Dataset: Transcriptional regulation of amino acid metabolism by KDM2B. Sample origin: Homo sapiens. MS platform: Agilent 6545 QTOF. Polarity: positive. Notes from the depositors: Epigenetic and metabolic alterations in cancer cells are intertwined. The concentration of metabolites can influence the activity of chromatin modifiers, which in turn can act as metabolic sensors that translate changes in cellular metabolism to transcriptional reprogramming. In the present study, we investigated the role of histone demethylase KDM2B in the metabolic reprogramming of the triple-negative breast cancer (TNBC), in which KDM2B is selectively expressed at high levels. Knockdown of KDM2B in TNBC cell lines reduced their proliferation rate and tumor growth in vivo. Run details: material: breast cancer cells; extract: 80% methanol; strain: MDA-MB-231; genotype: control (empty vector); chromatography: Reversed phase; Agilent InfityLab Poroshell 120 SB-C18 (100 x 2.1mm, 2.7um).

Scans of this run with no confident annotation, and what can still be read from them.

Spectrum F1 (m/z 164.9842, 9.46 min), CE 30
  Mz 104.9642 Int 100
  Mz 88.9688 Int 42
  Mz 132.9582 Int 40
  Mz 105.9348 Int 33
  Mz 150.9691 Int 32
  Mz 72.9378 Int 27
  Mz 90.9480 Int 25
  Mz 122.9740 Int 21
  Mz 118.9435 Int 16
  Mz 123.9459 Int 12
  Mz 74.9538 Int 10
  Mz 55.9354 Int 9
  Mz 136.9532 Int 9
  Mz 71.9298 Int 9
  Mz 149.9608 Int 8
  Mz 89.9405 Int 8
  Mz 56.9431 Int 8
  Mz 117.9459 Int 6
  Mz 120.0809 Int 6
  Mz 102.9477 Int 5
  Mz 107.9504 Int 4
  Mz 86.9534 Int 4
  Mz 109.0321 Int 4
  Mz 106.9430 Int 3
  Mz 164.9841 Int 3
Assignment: Likely inorganic or metal-containing ion. (p = 0.80)

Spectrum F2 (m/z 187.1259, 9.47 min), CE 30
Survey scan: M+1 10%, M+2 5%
  Mz 88.0222 Int 100 C3H6NS+ (C6H13N lost)
  Mz 187.1272 Int 95 C9H19N2S+ (precursor)
  Mz 83.0862 Int 16 C6H11+ (C3H8N2S lost)
  Mz 109.1013 Int 9 C8H13+ (CH6N2S lost)
  Mz 116.9527 Int 7
  Mz 119.9751 Int 7
  Mz 142.0695 Int 6 C7H12NS+ (C2H7N lost)
  Mz 127.0757 Int 4
  Mz 134.9626 Int 3
  Mz 105.0490 Int 3
  Mz 117.9605 Int 3
  Mz 141.0912 Int 3
  Mz 172.9924 Int 3
Assignment: [M+H]+ of C9H18N2S; best candidate, uncertain: 3-cyclohexyl-1,1-dimethylthiourea, CN(C)C(=S)NC1CCCCC1. (p = 0.59).
Structure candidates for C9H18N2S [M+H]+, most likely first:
  3-cyclohexyl-1,1-dimethylthiourea, CN(C)C(=S)NC1CCCCC1, p=59%
  something else, p=41%

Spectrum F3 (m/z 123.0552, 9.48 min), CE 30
  Mz 123.0556 Int 100 C6H7N2O+ (precursor)
  Mz 80.0501 Int 7 C5H6N+ (HNCO lost)
  Mz 81.0706 Int 4
  Mz 96.0449 Int 4 C5H6NO+ (HCN lost)
  Mz 95.0862 Int 2
  Mz 90.9036 Int 2
  Mz 108.9890 Int 1
  Mz 101.9291 Int 1
  Mz 67.0551 Int 1 C5H7+ (CN2O lost)
Assignment: Likely Nicotinamide, NC(=O)c1cccnc1 (C6H6N2O, [M+H]+). (p = 0.87).
Structure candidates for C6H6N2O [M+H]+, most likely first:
  Nicotinamide, NC(=O)c1cccnc1, p=87%
  Isonicotinamide, NC(=O)c1ccncc1, p=6%
  something else, p=7%

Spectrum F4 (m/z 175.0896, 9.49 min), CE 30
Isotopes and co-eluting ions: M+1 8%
  Mz 88.0220 Int 100 C3H6NS+ (C4H9NO lost)
  Mz 130.0324 Int 90 C5H8NOS+ (C2H7N lost)
  Mz 175.0892 Int 12 C7H15N2OS+ (precursor)
  Mz 114.9569 Int 10
  Mz 117.9798 Int 7
  Mz 128.0526 Int 5 C6H10NS+ (CH5NO lost)
  Mz 115.9640 Int 5
  Mz 116.9726 Int 4
  Mz 132.9669 Int 4
  Mz 113.9640 Int 3
  Mz 111.0443 Int 3
Assignment: Ion C7H15N2OS+, likely [M+H]+ of C7H14N2OS; structure open. (p = 0.89).
Structure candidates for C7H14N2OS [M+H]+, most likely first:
  N,N-dimethylmorpholine-4-carbothioamide, CN(C)C(=S)N1CCOCC1, p=37%
  something else, p=63%

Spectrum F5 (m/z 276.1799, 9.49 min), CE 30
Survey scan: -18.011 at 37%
  Mz 171.1024 Int 100 C9H15O3+ (C4H11NO2 lost)
  Mz 235.1691 Int 88
  Mz 57.0708 Int 67 C4H9+
  Mz 71.0862 Int 66 C5H11+
  Mz 111.0443 Int 63 C6H7O2+ (C7H19NO3 lost)
  Mz 120.0811 Int 55 C8H10N+ (C5H16O5 lost)
  Mz 97.0653 Int 55 C6H9O+ (C7H17NO4 lost)
  Mz 153.0902 Int 53
  Mz 113.0601 Int 51 C6H9O2+ (C7H17NO3 lost)
  Mz 118.0517 Int 50
  Mz 241.1077 Int 49
  Mz 109.1024 Int 49 C8H13+ (C5H13NO5 lost)
  Mz 115.0763 Int 46 C6H11O2+ (C7H15NO3 lost)
  Mz 101.0602 Int 41 C5H9O2+ (C8H17NO3 lost)
  Mz 119.8468 Int 39
  Mz 120.8964 Int 38
Assignment: Tentative composition C13H26NO5+. (p = 0.60)

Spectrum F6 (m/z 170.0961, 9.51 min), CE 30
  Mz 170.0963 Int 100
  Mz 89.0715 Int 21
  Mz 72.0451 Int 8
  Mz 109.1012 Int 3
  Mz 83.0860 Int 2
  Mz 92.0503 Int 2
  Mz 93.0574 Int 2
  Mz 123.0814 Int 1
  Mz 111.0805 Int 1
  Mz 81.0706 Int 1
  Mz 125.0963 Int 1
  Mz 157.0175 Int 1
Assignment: Composition C12H12N+; not identified further.

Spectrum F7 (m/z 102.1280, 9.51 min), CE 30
  Mz 102.1285 Int 100 C6H16N+ (precursor)
  Mz 74.0970 Int 14 C4H12N+ (C2H4 lost)
  Mz 58.0659 Int 5 C3H8N+ (C3H8 lost)
  Mz 72.0817 Int 3 C4H10N+ (C2H6 lost)
  Mz 71.0499 Int 2
  Mz 85.0287 Int 1
  Mz 57.0708 Int 1 C4H9+ (C2H7N lost)
Assignment: Likely Triethylamine, CCN(CC)CC (C6H15N, [M+H]+). Likely class: Organonitrogen compounds. (p = 0.77).
Structure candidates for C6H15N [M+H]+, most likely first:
  Triethylamine, CCN(CC)CC, p=77%
  something else, p=23%

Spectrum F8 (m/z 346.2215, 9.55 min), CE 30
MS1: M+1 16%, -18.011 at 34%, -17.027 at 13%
  Mz 58.0659 Int 100 C3H8N+
  Mz 141.0547 Int 93 C7H9O3+
  Mz 169.0868 Int 92 C9H13O3+ (C8H19NO3 lost)
  Mz 88.0762 Int 90 C4H10NO+
  Mz 311.1479 Int 77
  Mz 265.1451 Int 75 C15H21O4+ (C2H11NO2 lost)
  Mz 101.0602 Int 73 C5H9O2+
  Mz 115.0751 Int 71 C6H11O2+
  Mz 151.1118 Int 66 C10H15O+ (C7H17NO5 lost)
  Mz 107.0858 Int 65 C8H11+
  Mz 97.0653 Int 65 C6H9O+
  Mz 140.1439 Int 64 C9H18N+
  Mz 89.0604 Int 55 C4H9O2+
  Mz 125.0593 Int 47 C7H9O2+
  Mz 198.7973 Int 47
Assignment: Tentative composition C17H32NO6+. (p = 0.79)

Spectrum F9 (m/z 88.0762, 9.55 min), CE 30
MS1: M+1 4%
  Mz 88.0761 Int 100 C4H10NO+ (precursor)
  Mz 70.0661 Int 28 C4H8N+ (H2O lost)
  Mz 72.9988 Int 3
  Mz 69.0707 Int 2
  Mz 56.0502 Int 1 C3H6N+ (CH4O lost)
Assignment: Composition C4H10NO+; not identified further. (p = 0.92).
Structure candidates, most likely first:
  Diethanolamine, OCCNCCO as [M+H-H2O]+, p=28%
  1,2-dimethylaziridin-2-ol, CN1CC1(C)O as [M+H]+, p=5%
  2-(1-Aziridinyl)ethanol, OCCN1CC1 as [M+H]+, p=4%
  something else, p=63%

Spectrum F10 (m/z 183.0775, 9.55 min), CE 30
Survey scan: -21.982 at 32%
  Mz 98.9843 Int 100 H4O4P+ (C6H12 lost)
  Mz 127.0158 Int 85 C2H8O4P+ (C4H8 lost)
  Mz 155.0469 Int 31 C4H12O4P+ (C2H4 lost)
  Mz 123.0802 Int 30
  Mz 113.9638 Int 21
  Mz 90.9481 Int 19
  Mz 72.9377 Int 15
  Mz 141.9582 Int 14
  Mz 105.0337 Int 14
  Mz 137.0961 Int 13
  Mz 183.0789 Int 13 C6H16O4P+ (precursor)
  Mz 102.9477 Int 11
  Mz 89.9404 Int 10
  Mz 95.0863 Int 10
  Mz 159.0127 Int 8
  Mz 165.0906 Int 7
  Mz 109.1013 Int 7
  Mz 159.9699 Int 7
  Mz 105.9348 Int 6
  Mz 71.9298 Int 6
  Mz 131.9750 Int 5
  Mz 81.0706 Int 5 C6H9+ (H7O4P lost)
  Mz 55.9353 Int 5
  Mz 119.9514 Int 5
  Mz 149.9609 Int 4
  Mz 121.1022 Int 4
  Mz 119.0864 Int 4
  Mz 107.9507 Int 4
Assignment: Likely Triethyl phosphate, CCOP(=O)(OCC)OCC or a close isomer (C6H15O4P, [M+H]+). (p = 0.74).
Structure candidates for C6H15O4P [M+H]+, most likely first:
  Triethyl phosphate, CCOP(=O)(OCC)OCC, p=50%
  something else, p=50%

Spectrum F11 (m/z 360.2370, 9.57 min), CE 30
  Mz 88.0762 Int 100 C4H10NO+
  Mz 97.0653 Int 91 C6H9O+
  Mz 99.0442 Int 77 C5H7O2+
  Mz 123.0802 Int 73 C8H11O+
  Mz 169.0868 Int 67 C9H13O3+ (C9H21NO3 lost)
  Mz 58.0659 Int 56 C3H8N+
  Mz 139.0753 Int 55 C8H11O2+
  Mz 140.1439 Int 41 C9H18N+
  Mz 134.8690 Int 39
  Mz 102.8765 Int 36
  Mz 72.9473 Int 35
  Mz 83.0502 Int 34 C5H7O+
  Mz 66.0271 Int 34
Assignment: Tentative composition C18H34NO6+. (p = 0.58)

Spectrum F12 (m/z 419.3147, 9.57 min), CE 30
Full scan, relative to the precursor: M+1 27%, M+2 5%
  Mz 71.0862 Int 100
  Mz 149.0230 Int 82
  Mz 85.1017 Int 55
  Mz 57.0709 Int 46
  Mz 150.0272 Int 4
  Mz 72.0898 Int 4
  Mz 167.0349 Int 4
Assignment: Small ions: 85.1017 C6H13+, 71.0862 C5H11+. No formula scored well. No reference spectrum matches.

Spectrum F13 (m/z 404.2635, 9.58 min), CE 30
  Mz 97.0653 Int 100 C6H9O+
  Mz 71.0862 Int 88 C5H11+
  Mz 88.0762 Int 80
  Mz 169.0848 Int 78
  Mz 149.0231 Int 75 C8H5O3+
  Mz 109.0656 Int 47 C7H9O+
  Mz 58.0663 Int 47
  Mz 102.0913 Int 45
  Mz 135.0802 Int 43 C9H11O+
  Mz 154.8185 Int 38
  Mz 120.1460 Int 36
Assignment: Tentative composition C20H38NO7+. This scan alone may not settle the call. (p = 0.80)

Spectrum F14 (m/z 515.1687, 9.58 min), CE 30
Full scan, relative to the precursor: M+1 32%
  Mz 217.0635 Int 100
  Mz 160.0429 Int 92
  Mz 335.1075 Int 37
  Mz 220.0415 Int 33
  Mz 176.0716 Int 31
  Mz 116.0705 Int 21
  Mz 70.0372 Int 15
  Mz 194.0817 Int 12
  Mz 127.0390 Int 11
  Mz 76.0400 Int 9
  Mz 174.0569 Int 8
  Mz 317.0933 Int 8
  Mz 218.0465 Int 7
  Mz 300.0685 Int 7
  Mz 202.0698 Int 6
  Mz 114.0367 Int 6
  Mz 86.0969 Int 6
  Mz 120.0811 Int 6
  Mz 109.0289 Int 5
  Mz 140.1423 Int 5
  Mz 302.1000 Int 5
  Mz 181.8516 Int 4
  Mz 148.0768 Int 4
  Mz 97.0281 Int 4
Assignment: Losses from the precursor: C6H12O6 to 335.1075. Small ions: 127.0390 C6H7O3+, 120.0811 C8H10N+, 116.0705 C5H10NO2+, 109.0289 C6H5O2+, 86.0969 C5H12N+, 76.0400 C2H6NO2+. No formula scored well. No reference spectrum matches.

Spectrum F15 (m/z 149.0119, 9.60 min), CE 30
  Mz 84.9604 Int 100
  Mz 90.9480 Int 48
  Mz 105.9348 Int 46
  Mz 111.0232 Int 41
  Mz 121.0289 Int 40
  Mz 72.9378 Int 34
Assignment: Likely inorganic or metal-containing ion. (p = 0.80)
